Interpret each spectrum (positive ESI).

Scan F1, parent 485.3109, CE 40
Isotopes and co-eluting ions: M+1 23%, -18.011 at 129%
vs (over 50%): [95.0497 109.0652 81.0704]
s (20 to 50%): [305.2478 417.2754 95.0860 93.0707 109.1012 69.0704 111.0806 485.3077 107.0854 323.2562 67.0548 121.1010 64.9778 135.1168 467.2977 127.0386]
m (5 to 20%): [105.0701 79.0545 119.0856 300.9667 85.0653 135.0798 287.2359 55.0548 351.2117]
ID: Precursor loses C6H12O6 to 305.2478. Fragments with one fitting formula: 111.0806 C7H11O+, 109.1012 C8H13+, 109.0652 C7H9O+, 95.0860 C7H11+, 95.0497 C6H7O+, 93.0707 C7H9+, 81.0704 C6H9+, 69.0704 C5H9+. Formula candidates: C27H41N4O4+ (88% of fragment height). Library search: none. Observed at 355 s.

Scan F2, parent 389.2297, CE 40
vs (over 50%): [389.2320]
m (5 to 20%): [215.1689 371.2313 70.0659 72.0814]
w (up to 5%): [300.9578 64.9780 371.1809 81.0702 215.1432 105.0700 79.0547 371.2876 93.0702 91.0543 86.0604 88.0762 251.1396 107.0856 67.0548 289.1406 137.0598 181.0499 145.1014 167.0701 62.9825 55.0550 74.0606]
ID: Fragments with one fitting formula: 105.0700 C8H9+, 93.0702 C7H9+, 91.0543 C7H7+, 86.0604 C4H8NO+, 81.0702 C6H9+, 79.0547 C6H7+, 72.0814 C4H10N+, 70.0659 C4H8N+. Commonly read as 91.0543 (benzyl or tropylium), 70.0659 (proline immonium), though other structures fit. No formula scored well. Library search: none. The spectrum may be mixed. Observed at 355 s.

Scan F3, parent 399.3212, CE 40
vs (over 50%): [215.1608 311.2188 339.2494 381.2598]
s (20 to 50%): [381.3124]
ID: Precursor loses H2O to 381.3124. Best ion formula, uncertain: C22H43N2O4+. This ion alone may not settle the call. The spectrum may be mixed. Observed at 356 s.

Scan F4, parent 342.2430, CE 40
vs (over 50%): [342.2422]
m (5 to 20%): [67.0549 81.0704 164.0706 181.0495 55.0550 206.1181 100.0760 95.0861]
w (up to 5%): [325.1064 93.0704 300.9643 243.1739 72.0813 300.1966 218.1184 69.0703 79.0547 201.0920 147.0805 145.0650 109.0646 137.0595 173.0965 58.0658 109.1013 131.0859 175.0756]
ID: Precursor loses C3H6 to 300.1966. Best ion formula, uncertain: C22H32NO2+. The spectrum may be mixed. Observed at 356 s.

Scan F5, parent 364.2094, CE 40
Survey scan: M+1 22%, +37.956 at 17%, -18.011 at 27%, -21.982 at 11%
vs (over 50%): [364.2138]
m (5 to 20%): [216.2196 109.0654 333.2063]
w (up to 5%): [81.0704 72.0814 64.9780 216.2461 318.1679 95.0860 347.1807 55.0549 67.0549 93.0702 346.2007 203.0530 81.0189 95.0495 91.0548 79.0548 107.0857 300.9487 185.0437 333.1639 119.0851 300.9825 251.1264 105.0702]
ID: Precursor loses H2O to 346.2007, C2H6O to 318.1679. Fragments with one fitting formula: 109.0654 C7H9O+, 95.0860 C7H11+, 95.0495 C6H7O+, 93.0702 C7H9+, 81.0704 C6H9+, 72.0814 C4H10N+, 67.0549 C5H7+, 55.0549 C4H7+. No formula scored well. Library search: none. Observed at 358 s.

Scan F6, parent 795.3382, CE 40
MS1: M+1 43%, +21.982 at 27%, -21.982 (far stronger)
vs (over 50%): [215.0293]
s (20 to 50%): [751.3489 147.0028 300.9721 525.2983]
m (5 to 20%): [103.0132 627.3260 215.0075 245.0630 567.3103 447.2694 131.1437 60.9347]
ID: Precursor loses CO2 to 751.3489. Fragments with one fitting formula: 131.1437 C8H19O+. No formula scored well. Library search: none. Observed at 360 s.

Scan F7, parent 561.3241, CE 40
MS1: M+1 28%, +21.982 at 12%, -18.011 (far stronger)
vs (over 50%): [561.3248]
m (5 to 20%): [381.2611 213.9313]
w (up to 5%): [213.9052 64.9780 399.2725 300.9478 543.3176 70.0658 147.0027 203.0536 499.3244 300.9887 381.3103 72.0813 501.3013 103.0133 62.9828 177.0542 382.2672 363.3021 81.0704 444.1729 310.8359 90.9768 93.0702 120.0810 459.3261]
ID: Precursor loses C6H10O5 to 399.2725, C6H12O6 to 381.2611. Fragments with one fitting formula: 120.0810 C8H10N+, 93.0702 C7H9+, 81.0704 C6H9+, 72.0813 C4H10N+, 70.0658 C4H8N+. No formula scored well. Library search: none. Observed at 361 s.

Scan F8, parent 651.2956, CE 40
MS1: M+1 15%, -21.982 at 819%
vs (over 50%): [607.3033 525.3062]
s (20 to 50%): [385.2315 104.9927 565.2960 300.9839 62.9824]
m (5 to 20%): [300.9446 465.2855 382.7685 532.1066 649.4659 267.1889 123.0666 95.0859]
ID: Precursor loses C3H2O3 to 565.2960. Fragments with one fitting formula: 123.0666 C5H7N4+, 95.0859 C7H11+. No formula scored well. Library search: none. Observed at 361 s.

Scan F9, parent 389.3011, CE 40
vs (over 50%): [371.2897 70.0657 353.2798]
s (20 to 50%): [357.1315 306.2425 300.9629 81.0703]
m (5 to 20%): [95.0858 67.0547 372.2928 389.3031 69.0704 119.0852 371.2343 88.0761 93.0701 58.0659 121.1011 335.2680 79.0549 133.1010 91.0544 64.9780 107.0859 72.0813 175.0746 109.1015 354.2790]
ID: Precursor loses 2 H2O to 353.2798. Likely formula C20H40N2O5 ([M+H]+, ion C20H41N2O5+). The spectrum may be mixed. Observed at 363 s.

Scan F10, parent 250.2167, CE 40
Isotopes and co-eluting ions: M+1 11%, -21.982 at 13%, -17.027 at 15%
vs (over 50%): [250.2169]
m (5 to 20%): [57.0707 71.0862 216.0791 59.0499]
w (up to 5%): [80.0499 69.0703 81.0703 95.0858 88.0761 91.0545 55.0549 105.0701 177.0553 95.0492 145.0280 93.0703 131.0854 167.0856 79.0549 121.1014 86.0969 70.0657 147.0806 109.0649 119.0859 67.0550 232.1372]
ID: Best ion formula, uncertain: C16H28NO+. Observed at 368 s.

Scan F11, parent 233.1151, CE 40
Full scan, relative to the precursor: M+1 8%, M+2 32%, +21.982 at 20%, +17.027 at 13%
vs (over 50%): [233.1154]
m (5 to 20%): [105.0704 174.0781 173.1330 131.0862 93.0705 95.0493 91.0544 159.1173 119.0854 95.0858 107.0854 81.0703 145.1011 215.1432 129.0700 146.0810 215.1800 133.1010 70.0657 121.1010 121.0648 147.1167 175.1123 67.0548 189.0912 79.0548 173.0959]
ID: Fragments with one fitting formula: 174.0781 C8H8N5+, 119.0854 C9H11+, 107.0854 C8H11+, 105.0704 C8H9+, 95.0858 C7H11+, 95.0493 C6H7O+, 93.0705 C7H9+, 91.0544 C7H7+. Commonly read as 91.0544 (benzyl or tropylium), though other structures fit. No formula scored well. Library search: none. Observed at 370 s.

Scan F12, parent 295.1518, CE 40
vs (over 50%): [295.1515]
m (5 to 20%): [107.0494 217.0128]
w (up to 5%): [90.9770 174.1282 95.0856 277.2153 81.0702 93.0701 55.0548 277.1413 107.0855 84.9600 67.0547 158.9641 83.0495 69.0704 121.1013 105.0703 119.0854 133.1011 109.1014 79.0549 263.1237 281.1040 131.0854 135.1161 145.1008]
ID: Likely formula C14H24O5 ([M+Na]+, ion C14H24NaO5+). The spectrum may be mixed. Observed at 371 s.

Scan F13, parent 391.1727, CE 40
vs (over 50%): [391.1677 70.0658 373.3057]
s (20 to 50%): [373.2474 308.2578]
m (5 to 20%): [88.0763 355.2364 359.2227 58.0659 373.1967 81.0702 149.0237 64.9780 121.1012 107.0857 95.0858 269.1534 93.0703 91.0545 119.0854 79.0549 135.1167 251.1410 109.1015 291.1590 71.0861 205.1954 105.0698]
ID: Fragments with one fitting formula: 121.1012 C9H13+, 107.0857 C8H11+, 95.0858 C7H11+, 93.0703 C7H9+, 88.0763 C4H10NO+, 81.0702 C6H9+, 70.0658 C4H8N+, 58.0659 C3H8N+. Commonly read as 70.0658 (proline immonium), though other structures fit. No formula scored well. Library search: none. The spectrum may be mixed. Observed at 372 s.

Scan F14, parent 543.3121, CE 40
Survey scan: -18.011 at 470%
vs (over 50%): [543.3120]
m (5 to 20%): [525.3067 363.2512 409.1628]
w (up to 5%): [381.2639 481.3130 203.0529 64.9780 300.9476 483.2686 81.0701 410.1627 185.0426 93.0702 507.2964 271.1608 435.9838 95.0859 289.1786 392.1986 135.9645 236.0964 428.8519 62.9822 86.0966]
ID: Precursor loses C6H12O6 to 363.2512. Fragments with one fitting formula: 95.0859 C7H11+, 93.0702 C7H9+, 86.0966 C5H12N+, 81.0701 C6H9+. No formula scored well. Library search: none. Observed at 385 s.

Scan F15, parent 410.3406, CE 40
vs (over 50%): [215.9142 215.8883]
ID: Ion formula C28H44NO+; adduct and structure open. A better scan would help confirm this. The spectrum may be mixed. Observed at 387 s.

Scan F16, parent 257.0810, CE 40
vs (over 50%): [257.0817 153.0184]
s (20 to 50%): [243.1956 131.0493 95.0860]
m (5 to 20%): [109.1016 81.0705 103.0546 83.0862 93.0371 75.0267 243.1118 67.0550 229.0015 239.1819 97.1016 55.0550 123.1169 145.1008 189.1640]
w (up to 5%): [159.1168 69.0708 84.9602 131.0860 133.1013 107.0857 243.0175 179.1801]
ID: Likely Pinocembrin, O=C1CC(c2ccccc2)Oc2cc(O)cc(O)c21 or a close isomer (C15H12O4, [M+H]+). The spectrum may be mixed. Observed at 388 s.

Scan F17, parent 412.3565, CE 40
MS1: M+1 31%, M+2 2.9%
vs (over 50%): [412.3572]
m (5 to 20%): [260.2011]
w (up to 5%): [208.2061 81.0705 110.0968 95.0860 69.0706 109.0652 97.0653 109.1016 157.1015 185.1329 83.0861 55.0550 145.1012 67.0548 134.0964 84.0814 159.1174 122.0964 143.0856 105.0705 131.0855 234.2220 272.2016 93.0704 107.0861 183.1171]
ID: Best ion formula, uncertain: C28H46NO+. Observed at 392 s.

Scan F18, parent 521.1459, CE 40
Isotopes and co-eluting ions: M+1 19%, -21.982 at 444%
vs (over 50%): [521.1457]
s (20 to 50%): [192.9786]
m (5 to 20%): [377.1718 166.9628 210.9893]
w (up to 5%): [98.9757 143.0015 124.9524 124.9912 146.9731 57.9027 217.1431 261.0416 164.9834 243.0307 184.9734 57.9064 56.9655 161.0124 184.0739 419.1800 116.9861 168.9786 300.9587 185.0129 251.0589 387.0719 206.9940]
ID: No formula scored well. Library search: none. Observed at 403 s.

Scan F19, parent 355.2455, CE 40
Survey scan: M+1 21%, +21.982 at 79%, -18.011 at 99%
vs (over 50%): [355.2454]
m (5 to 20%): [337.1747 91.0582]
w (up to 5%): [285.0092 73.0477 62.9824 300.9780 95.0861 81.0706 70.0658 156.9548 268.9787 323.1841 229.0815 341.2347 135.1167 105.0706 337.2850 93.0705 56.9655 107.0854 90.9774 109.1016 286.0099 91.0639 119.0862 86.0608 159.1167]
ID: Fragments with one fitting formula: 135.1167 C10H15+, 109.1016 C8H13+, 107.0854 C8H11+, 105.0706 C8H9+, 95.0861 C7H11+, 93.0705 C7H9+, 81.0706 C6H9+, 70.0658 C4H8N+. Commonly read as 70.0658 (proline immonium), though other structures fit. No formula scored well. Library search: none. Observed at 405 s.

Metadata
Source: Triticum aestivum
Acquired on: Thermo Q Exactive HF-X Orbitrap
Sample metadata: extract: 80% methanol; strain: Zhoumai 22; method: positive polarity, C18; material: grain; cultivar: ZM22; chromatography: Reversed phase; Thermo Hypersil GOLD C18 (100 x 2.1mm, 1.9um)
Dataset: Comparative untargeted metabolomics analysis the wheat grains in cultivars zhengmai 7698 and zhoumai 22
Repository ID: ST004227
